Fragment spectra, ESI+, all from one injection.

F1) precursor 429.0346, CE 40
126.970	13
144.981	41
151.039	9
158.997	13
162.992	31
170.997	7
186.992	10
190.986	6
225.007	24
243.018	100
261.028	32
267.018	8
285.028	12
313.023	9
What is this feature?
Reads as metal adduct ion.

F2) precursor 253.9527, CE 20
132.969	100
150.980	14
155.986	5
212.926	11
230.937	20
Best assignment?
Reads as inorganic or metal-containing ion.

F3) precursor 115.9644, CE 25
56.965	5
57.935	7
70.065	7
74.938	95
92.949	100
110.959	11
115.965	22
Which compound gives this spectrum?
Reads as inorganic or metal-containing ion.

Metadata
Study organism: Homo sapiens
Data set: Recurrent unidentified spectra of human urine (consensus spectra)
